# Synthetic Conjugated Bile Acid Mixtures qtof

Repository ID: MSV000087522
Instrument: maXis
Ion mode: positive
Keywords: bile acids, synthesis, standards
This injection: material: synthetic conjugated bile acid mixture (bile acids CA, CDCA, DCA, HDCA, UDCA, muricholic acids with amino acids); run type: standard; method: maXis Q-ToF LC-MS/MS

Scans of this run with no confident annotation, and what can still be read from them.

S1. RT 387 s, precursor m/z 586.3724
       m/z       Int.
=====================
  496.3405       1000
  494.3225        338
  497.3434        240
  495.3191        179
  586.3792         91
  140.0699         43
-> Tentative composition C32H53NNaO7+. This ion alone may not settle the call. Estimated probability 0.77.
Peaks: 496.3405 = C29H47NNaO4+ loss of C3H6O3

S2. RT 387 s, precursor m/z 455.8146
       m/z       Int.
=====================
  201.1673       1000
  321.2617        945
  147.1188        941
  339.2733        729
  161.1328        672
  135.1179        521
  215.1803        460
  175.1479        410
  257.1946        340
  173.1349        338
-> Fragments with one fitting formula: 161.1328 C12H17+, 135.1179 C10H15+.

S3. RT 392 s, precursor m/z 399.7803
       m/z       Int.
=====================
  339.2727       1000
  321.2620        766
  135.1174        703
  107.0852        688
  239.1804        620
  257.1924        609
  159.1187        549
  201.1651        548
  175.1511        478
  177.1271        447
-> Fragments with one fitting formula: 135.1174 C10H15+, 107.0852 C8H11+.

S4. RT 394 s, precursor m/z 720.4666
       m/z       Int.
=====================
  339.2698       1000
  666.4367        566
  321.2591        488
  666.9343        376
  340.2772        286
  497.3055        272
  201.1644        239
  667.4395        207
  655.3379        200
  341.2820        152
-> Losses from the precursor: 3 H2O to 666.4367.

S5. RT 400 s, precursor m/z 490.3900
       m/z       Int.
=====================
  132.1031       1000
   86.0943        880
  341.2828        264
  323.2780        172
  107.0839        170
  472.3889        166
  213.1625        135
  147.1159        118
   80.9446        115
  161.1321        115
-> Tentatively isoleucinolithocholic acid, CCC(C)C(NC(=O)CCC(C)C1CCC2C3CCC4CC(O)CCC4(C)C3CCC12C)C(=O)O or a related isomer (C30H51NO4, [M+H]+).

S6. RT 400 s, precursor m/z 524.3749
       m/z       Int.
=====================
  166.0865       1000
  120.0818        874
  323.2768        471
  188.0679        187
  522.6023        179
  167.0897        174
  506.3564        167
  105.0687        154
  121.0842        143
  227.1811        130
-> [M+H]+ of C33H49NO4; probably phenylalaninolithocholic acid, CC(CCC(=O)NC(Cc1ccccc1)C(=O)O)C1CCC2C3CCC4CC(O)CCC4(C)C3CCC12C or a near isomer. Class: Steroids and steroid derivatives. Estimated probability 0.76.
Peaks: 120.0818 = C8H10N+; 166.0865 = C9H12NO2+; 227.1811 = C17H23+
Candidates for C33H49NO4 [M+H]+, with the chance of each: phenylalaninolithocholic acid, CC(CCC(=O)NC(Cc1ccccc1)C(=O)O)C1CCC2C3CCC4CC(O)CCC4(C)C3CCC12C: 47%; COC(=O)C(NC(=O)CCC(C)C1CCC2C3CCC4CC(O)CCC4(C)C3CCC12C)c1ccccc1: 9%; CC(CCC(=O)NC(CC(=O)O)c1ccccc1)C1CCC2C3CCC4CC(O)CCC4(C)C3CCC12C: 7%; not listed: 37%

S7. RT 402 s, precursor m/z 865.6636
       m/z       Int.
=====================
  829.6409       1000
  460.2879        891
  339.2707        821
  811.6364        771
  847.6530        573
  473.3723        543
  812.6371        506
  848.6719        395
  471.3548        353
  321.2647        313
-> Losses from the precursor: H2O to 847.6530, 3 H2O to 811.6364.

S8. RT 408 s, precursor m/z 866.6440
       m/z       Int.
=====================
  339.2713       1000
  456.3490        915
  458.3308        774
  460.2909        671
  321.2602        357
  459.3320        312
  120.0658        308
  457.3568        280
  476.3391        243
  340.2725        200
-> Fragments with one fitting formula: 120.0658 C4H10NO3+.
